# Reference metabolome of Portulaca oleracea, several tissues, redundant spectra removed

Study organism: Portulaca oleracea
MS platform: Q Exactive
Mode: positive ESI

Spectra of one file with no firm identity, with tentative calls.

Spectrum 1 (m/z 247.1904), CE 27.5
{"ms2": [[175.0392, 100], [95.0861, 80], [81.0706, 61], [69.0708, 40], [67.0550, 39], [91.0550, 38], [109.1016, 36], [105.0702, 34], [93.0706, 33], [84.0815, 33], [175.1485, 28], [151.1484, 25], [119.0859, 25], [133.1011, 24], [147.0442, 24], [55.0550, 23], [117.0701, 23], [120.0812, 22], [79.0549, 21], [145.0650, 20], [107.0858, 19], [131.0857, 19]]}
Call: Low-mass fragments fit 120.0812 C8H10N+. Possible markers: 120.0812 (phenylalanine immonium).

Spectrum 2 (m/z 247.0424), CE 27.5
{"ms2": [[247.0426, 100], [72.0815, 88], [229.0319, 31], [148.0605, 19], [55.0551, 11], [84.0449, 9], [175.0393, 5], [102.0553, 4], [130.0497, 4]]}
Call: Neutral losses: H2O to 229.0319. Low-mass fragments fit 84.0449 C4H6NO+.

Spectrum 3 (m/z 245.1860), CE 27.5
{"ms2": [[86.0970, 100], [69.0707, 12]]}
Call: [M+H]+ of C12H24N2O3; a weak lead is H-Leu-Ile-OH, CCC(C)C(NC(=O)C(N)CC(C)C)C(=O)O or something close to it.
Structure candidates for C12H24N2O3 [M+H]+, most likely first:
Isoleucylisoleucine, CCC(C)C(N)C(=O)NC(C(=O)O)C(C)CC 6%
Leucylleucine, CC(C)CC(N)C(=O)NC(CC(C)C)C(=O)O 5%
H-Leu-Ile-OH, CCC(C)C(NC(=O)C(N)CC(C)C)C(=O)O 5%
H-Ile-Leu-OH, CCC(C)C(N)C(=O)NC(CC(C)C)C(=O)O 4%
other 80%
Annotated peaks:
m/z 69.0707 C5H9+
m/z 86.0970 C5H12N+

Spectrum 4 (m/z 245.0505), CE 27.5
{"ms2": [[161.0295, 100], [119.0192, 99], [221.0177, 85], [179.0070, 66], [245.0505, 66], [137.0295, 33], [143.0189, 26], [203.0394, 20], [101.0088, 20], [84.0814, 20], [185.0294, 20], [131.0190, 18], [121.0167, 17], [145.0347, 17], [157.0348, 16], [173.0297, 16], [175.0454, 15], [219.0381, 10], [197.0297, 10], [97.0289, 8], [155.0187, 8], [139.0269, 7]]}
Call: Neutral losses: C2H2O to 203.0394, C2H4O2 to 185.0294.

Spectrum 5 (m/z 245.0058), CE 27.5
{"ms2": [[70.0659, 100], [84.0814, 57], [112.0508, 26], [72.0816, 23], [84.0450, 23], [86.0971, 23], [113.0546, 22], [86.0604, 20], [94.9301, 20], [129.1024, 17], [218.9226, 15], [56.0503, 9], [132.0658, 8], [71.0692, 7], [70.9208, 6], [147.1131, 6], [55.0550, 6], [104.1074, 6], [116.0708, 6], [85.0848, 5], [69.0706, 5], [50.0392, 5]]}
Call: Low-mass fragments fit 112.0508 C4H6N3O+, 84.0450 C4H6NO+. Possible markers: 84.0450 (glutamate or glutamine fragment).

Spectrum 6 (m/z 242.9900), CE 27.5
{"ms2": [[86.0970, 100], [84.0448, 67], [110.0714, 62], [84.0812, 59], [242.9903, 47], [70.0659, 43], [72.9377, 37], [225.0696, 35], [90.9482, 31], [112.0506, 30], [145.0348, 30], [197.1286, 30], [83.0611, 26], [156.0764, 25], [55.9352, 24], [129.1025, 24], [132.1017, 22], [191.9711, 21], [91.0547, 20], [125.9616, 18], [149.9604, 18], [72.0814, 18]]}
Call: Unknown.

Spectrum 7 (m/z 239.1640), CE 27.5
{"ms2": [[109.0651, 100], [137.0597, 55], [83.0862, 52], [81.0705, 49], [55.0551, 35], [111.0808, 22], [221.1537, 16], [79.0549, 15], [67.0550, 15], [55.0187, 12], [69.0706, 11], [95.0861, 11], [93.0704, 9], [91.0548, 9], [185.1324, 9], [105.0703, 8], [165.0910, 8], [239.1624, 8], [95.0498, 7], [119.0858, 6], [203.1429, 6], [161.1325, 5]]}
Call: Ion C14H23O3+, likely [M+H]+ of C14H22O3; structure open.
Annotated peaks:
m/z 55.0187 C3H3O+
m/z 55.0551 C4H7+
m/z 67.0550 C5H7+
m/z 69.0706 C5H9+
m/z 79.0549 C6H7+
m/z 81.0705 C6H9+
m/z 83.0862 C6H11+
m/z 91.0548 C7H7+
m/z 93.0704 C7H9+
m/z 95.0498 C6H7O+
m/z 95.0861 C7H11+
m/z 105.0703 C8H9+
m/z 109.0651 C7H9O+
m/z 111.0808 C7H11O+
m/z 119.0858 C9H11+
m/z 137.0597 C8H9O2+
m/z 161.1325 C12H17+ loss of C2H6O3
m/z 165.0910 C10H13O2+ loss of C4H10O
m/z 185.1324 C14H17+ loss of 3 H2O
m/z 203.1429 C14H19O+ loss of 2 H2O
m/z 221.1537 C14H21O2+ loss of H2O
m/z 239.1624 precursor

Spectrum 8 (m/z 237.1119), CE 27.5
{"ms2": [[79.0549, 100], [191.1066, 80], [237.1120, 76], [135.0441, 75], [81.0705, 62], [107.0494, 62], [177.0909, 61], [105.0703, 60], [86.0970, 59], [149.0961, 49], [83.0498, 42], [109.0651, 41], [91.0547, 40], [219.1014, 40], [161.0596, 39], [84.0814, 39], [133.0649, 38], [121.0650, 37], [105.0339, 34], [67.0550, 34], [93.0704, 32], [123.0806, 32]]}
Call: Neutral losses: CH2O2 to 191.1066, C2H4O2 to 177.0909, C5H8O4 to 105.0703, C6H10O4 to 91.0547. Low-mass fragments fit 149.0961 C10H13O+, 123.0806 C8H11O+, 121.0650 C8H9O+, 109.0651 C7H9O+, 107.0494 C7H7O+, 105.0703 C8H9+, 93.0704 C7H9+, 91.0547 C7H7+, 86.0970 C5H12N+. Possible markers: 91.0547 (benzyl or tropylium), 86.0970 (leucine or isoleucine immonium).

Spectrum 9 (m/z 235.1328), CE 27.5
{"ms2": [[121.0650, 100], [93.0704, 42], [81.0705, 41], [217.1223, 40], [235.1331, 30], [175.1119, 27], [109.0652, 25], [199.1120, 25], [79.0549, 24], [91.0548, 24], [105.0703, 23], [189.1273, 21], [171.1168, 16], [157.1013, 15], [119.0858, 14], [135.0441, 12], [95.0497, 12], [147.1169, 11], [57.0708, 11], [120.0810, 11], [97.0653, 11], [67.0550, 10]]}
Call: Neutral losses: H2O to 217.1223, 2 H2O to 199.1120, CH2O2 to 189.1273, C2H4O2 to 175.1119. Low-mass fragments fit 171.1168 C13H15+, 157.1013 C12H13+, 147.1169 C11H15+, 121.0650 C8H9O+, 119.0858 C9H11+, 109.0652 C7H9O+, 105.0703 C8H9+, 97.0653 C6H9O+, 95.0497 C6H7O+, 93.0704 C7H9+, 91.0548 C7H7+. Possible markers: 91.0548 (benzyl or tropylium).

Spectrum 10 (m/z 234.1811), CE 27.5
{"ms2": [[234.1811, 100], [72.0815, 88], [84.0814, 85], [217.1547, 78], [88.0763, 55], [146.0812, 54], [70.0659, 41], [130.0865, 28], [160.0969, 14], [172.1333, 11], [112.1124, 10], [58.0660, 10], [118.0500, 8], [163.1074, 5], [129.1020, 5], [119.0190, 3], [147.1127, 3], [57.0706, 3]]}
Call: Ion formula probably C10H24N3O3+. This spectrum alone may not be enough to confirm it.
Structure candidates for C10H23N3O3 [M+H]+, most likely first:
Hypusine, NCCC(O)CNCCCCC(N)C(=O)O 29%
NCC(O)CCNCCCCC(N)C(=O)O (in silico) 7%
other 64%
Annotated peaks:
m/z 58.0660 C3H8N+
m/z 70.0659 C4H8N+
m/z 72.0815 C4H10N+
m/z 84.0814 C5H10N+
m/z 88.0763 C4H10NO+
m/z 112.1124 C7H14N+
m/z 118.0500 C4H8NO3+
m/z 129.1020 C6H13N2O+
m/z 130.0865 C6H12NO2+
m/z 146.0812 C6H12NO3+ loss of C4H12N2
m/z 160.0969 C7H14NO3+ loss of C3H10N2
m/z 163.1074 C6H15N2O3+ loss of C4H9N
m/z 172.1333 C9H18NO2+ loss of CH6N2O
m/z 217.1547 C10H21N2O3+ loss of NH3
m/z 234.1811 precursor

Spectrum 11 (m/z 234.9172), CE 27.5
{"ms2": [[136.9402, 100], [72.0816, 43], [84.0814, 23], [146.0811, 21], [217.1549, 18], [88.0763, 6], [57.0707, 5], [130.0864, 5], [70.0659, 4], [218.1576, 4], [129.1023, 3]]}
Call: Neutral losses: H3PO4 to 136.9402.

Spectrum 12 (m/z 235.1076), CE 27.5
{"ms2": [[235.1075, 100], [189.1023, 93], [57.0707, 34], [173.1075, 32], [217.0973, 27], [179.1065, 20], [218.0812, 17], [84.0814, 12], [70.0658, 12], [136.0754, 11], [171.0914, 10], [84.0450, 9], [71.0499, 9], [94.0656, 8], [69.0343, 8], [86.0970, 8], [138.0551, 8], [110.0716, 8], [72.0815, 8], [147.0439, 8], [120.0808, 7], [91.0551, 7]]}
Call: Ion C12H15N2O3+, likely [M+H]+ of C12H14N2O3; structure open.
Annotated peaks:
m/z 57.0707 C4H9+
m/z 69.0343 C4H5O+
m/z 70.0658 C4H8N+
m/z 71.0499 C4H7O+
m/z 72.0815 C4H10N+
m/z 84.0450 C4H6NO+
m/z 84.0814 C5H10N+
m/z 91.0551 C7H7+
m/z 94.0656 C6H8N+
m/z 120.0808 C8H10N+
m/z 136.0754 C8H10NO+ loss of C4H5NO2
m/z 138.0551 C7H8NO2+ loss of C5H7NO
m/z 147.0439 C9H7O2+ loss of C3H8N2O
m/z 171.0914 C11H11N2+ loss of CH2O2 + H2O
m/z 173.1075 C11H13N2+ loss of CH2O3
m/z 179.1065 C11H15O2+ loss of CN2O
m/z 189.1023 C11H13N2O+ loss of CH2O2
m/z 217.0973 C12H13N2O2+ loss of H2O
m/z 218.0812 C12H12NO3+ loss of NH3
m/z 235.1075 precursor

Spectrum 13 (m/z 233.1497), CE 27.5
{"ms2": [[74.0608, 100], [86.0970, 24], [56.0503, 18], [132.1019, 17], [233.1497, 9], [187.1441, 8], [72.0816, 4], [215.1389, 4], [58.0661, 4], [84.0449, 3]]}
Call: Ion C10H21N2O4+, likely [M+H]+ of C10H20N2O4; structure open.
Structure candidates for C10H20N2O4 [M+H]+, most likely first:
Threonylleucine, CC(C)CC(NC(=O)C(N)C(C)O)C(=O)O 30%
Thr-Ile, CCC(C)C(NC(=O)C(N)C(C)O)C(=O)O 10%
other 60%
Annotated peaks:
m/z 56.0503 C3H6N+
m/z 72.0816 C4H10N+
m/z 74.0608 C3H8NO+
m/z 86.0970 C5H12N+
m/z 132.1019 C6H14NO2+
m/z 187.1441 C9H19N2O2+ loss of CH2O2
m/z 215.1389 C10H19N2O3+ loss of H2O
m/z 233.1497 precursor

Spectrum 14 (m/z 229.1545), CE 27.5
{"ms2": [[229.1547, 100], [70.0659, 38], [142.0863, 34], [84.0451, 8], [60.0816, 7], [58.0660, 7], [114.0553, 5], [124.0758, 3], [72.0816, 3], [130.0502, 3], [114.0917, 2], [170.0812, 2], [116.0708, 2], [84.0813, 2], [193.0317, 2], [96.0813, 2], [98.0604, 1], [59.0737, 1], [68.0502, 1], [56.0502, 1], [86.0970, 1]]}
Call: Tentatively Tmap, CC(C(=O)N1CCCC1C(=O)[O-])[N+](C)(C)C (C11H21N2O3, [M]+). Class: Carboxylic acids and derivatives.
Structure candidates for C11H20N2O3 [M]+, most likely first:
Tmap, CC(C(=O)N1CCCC1C(=O)[O-])[N+](C)(C)C 67%
other 33%
Annotated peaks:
m/z 58.0660 C3H8N+
m/z 60.0816 C3H10N+
m/z 70.0659 C4H8N+
m/z 72.0816 C4H10N+
m/z 84.0451 C4H6NO+
m/z 84.0813 C5H10N+
m/z 96.0813 C6H10N+
m/z 114.0553 C5H8NO2+
m/z 114.0917 C6H12NO+
m/z 116.0708 C5H10NO2+
m/z 124.0758 C7H10NO+
m/z 130.0502 C5H8NO3+ loss of C6H13N
m/z 142.0863 C7H12NO2+ loss of C4H9NO
m/z 170.0812 C8H12NO3+ loss of C3H9N
m/z 229.1547 precursor

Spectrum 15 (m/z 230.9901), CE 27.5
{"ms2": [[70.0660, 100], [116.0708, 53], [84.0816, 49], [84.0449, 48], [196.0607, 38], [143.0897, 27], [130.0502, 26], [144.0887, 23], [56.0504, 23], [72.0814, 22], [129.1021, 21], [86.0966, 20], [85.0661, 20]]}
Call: No annotation.
